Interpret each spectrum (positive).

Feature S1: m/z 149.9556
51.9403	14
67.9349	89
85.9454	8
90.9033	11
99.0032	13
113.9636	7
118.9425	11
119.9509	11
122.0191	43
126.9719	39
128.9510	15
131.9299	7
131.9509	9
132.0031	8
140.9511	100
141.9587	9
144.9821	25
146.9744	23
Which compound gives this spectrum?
Likely inorganic or metal-containing ion. Estimated probability 0.80. Eluted at 18.1 min.

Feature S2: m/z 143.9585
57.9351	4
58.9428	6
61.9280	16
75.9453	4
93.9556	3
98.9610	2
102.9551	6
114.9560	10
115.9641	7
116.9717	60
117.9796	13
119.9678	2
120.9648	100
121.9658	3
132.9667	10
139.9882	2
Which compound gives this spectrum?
Likely inorganic or metal-containing ion. Estimated probability 0.80. Eluted at 18.0 min.

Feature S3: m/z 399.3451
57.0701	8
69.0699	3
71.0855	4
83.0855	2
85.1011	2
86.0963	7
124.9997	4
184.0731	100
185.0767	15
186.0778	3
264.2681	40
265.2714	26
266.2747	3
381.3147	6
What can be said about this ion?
By mass alone: 86.0963 C5H12N+, 57.0701 C4H9+. No formula scored well. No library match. Eluted at 14.0 min.

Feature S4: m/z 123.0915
67.0543	7 C5H7+
72.9370	13
75.0785	1
79.0540	2 C6H7+
81.0698	24 C6H9+
82.0524	3
82.0651	2 C5H8N+
90.9475	9
93.0703	1
95.0854	4
108.9580	3
113.9636	2
123.0915	100 C7H11N2+ (precursor)
Annotation?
Ion formula probably C7H11N2+. Estimated probability 0.51. Eluted at 14.1 min.

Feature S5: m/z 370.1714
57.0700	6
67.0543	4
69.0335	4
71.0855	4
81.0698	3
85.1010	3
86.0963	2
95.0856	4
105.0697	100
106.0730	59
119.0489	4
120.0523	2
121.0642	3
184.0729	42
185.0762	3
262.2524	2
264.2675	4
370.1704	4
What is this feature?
By mass alone: 105.0697 C8H9+, 57.0700 C4H9+. No formula scored well. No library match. Eluted at 13.8 min.

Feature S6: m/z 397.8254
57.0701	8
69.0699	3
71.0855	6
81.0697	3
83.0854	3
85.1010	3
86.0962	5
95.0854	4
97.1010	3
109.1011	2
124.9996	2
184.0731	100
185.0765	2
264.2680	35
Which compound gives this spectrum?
By mass alone: 86.0962 C5H12N+, 71.0855 C5H11+, 57.0701 C4H9+. No formula scored well. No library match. Eluted at 14.0 min.

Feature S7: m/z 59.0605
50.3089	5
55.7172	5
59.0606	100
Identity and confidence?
Ion formula probably C2H7N2+. Possibly formed in the source. Eluted at 14.9 min.

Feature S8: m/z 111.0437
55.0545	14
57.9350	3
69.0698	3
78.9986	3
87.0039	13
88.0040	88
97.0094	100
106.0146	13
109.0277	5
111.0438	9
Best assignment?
Composition C6H7O2+; not identified further. Some main peaks are unassigned, so the spectrum may be mixed. Eluted at 13.7 min.

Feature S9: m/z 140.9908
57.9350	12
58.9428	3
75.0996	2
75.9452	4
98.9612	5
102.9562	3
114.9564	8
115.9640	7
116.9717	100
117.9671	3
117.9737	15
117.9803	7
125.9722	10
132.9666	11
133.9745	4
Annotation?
Likely inorganic or metal-containing ion. Estimated probability 0.80. Eluted at 18.0 min.

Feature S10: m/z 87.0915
52.1120	5
57.2510	5
70.0651	49 C4H8N+
87.0915	100 C4H11N2+ (precursor)
Annotation?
Composition C4H11N2+; not identified further. This scan alone may not settle the call. Estimated probability 0.97. Eluted at 16.5 min.

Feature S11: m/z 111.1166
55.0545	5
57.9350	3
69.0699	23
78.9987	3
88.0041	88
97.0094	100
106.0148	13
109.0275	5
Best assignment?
Composition C8H15+; not identified further. Some main peaks are unassigned, so the spectrum may be mixed. Eluted at 14.3 min.

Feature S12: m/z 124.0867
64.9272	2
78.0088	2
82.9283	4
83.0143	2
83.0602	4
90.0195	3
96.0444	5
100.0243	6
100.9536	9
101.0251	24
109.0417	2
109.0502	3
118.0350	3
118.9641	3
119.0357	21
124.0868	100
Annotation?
Ion formula probably C6H10N3+. Another ion of the same compound would help confirm this. Eluted at 18.1 min.

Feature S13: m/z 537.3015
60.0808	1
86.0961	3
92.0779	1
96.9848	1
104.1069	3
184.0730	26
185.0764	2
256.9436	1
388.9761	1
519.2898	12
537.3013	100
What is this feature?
By mass alone: 104.1069 C5H14NO+, 86.0961 C5H12N+. Tentative formulas, best first: C25H49N2O6S2+, score 0.11. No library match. Eluted at 13.8 min.

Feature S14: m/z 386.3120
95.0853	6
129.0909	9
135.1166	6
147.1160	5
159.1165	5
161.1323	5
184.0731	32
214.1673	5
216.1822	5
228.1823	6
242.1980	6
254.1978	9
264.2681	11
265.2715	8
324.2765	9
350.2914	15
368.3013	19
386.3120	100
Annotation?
Precursor loses H2O to 368.3013, 2 H2O to 350.2914. By mass alone: 161.1323 C12H17+, 159.1165 C12H15+, 135.1166 C10H15+, 129.0909 C7H13O2+, 95.0853 C7H11+. No formula scored well. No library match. Eluted at 13.7 min.

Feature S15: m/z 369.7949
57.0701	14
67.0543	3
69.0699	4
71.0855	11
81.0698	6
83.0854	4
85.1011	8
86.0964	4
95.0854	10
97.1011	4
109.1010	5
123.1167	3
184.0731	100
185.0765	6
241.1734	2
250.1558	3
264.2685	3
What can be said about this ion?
By mass alone: 109.1010 C8H13+, 95.0854 C7H11+, 85.1011 C6H13+, 81.0698 C6H9+, 71.0855 C5H11+, 57.0701 C4H9+. No formula scored well. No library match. Eluted at 14.0 min.

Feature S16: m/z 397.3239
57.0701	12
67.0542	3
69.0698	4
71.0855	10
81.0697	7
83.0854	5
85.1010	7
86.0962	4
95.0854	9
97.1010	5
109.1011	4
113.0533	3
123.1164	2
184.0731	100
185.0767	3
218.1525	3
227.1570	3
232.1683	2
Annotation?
By mass alone: 95.0854 C7H11+, 85.1010 C6H13+, 83.0854 C6H11+, 81.0697 C6H9+, 71.0855 C5H11+, 57.0701 C4H9+. No formula scored well. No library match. Eluted at 14.0 min.

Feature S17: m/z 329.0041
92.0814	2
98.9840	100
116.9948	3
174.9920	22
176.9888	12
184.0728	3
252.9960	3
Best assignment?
Tentative formulas, best first: C6H11N4O8P2+, score 0.30. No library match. Eluted at 14.0 min.

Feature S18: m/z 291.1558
81.0699	4 C6H9+
93.0696	3 C7H9+
95.0854	5 C7H11+
107.0855	3 C8H11+
109.1010	2 C8H13+
119.0856	4 C9H11+
121.1004	3 C9H13+
133.1013	2 C10H13+
145.1006	4 C11H13+
147.1163	2 C11H15+
161.0954	3 C11H13O+
161.1320	2 C12H17+
163.1117	3 C11H15O+
177.1283	3
179.0331	3
245.1904	3
273.1848	12
291.1561	100 C15H24NaO4+ (precursor)
Annotation?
Ion formula probably C15H24NaO4+. Estimated probability 0.59. Eluted at 13.7 min.

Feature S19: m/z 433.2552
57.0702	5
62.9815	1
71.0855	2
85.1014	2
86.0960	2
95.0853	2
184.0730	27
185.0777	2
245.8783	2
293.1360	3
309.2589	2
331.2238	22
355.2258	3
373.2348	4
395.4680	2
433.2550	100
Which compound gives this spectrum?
Precursor loses C2H4O2 to 373.2348. By mass alone: 95.0853 C7H11+, 86.0960 C5H12N+, 85.1014 C6H13+, 71.0855 C5H11+, 57.0702 C4H9+. Tentative formulas, best first: C23H38NaO6+, score 0.29. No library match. Eluted at 14.1 min.

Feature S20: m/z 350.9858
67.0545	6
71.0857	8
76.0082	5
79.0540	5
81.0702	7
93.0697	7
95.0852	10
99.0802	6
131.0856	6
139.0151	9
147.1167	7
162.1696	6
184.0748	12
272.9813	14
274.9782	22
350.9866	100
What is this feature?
By mass alone: 147.1167 C11H15+, 131.0856 C10H11+, 99.0802 C6H11O+, 95.0852 C7H11+, 93.0697 C7H9+, 81.0702 C6H9+, 79.0540 C6H7+, 71.0857 C5H11+, 67.0545 C5H7+. No formula scored well. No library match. Eluted at 13.9 min.

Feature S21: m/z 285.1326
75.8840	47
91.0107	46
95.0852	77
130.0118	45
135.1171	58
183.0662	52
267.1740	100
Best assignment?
Ion formula probably C14H21O6+. Another ion of the same compound would help confirm this. Eluted at 13.8 min.

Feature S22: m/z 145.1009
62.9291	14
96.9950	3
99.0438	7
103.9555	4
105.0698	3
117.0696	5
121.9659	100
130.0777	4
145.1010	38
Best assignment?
Composition C11H13+; not identified further. Another ion of the same compound would help confirm this. Some main peaks are unassigned, so the spectrum may be mixed. Eluted at 13.7 min.

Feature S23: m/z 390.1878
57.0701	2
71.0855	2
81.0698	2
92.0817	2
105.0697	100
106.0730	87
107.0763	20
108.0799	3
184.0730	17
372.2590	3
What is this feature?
By mass alone: 105.0697 C8H9+. No formula scored well. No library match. Eluted at 13.8 min.

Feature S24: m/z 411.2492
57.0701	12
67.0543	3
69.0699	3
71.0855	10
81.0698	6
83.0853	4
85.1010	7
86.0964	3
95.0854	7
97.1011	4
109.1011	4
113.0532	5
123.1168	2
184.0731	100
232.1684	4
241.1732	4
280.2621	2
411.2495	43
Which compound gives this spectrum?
By mass alone: 95.0854 C7H11+, 85.1010 C6H13+, 81.0698 C6H9+, 71.0855 C5H11+, 57.0701 C4H9+. No formula scored well. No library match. Eluted at 14.1 min.

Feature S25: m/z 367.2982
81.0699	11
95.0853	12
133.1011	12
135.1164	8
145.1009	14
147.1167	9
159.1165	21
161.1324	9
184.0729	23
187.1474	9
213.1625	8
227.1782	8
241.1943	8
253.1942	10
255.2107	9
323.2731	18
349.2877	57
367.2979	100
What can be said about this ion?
Precursor loses H2O to 349.2877. By mass alone: 161.1324 C12H17+, 159.1165 C12H15+, 147.1167 C11H15+, 145.1009 C11H13+, 135.1164 C10H15+, 133.1011 C10H13+, 95.0853 C7H11+, 81.0699 C6H9+. No formula scored well. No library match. Eluted at 13.7 min.

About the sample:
Species: Homo sapiens
Method: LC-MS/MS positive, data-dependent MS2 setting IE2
Treatment: omnivore diet
Material: stool
Extract: wet
Title: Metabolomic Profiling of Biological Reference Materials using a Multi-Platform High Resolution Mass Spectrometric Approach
Keywords: Metabolomics, Biofluid
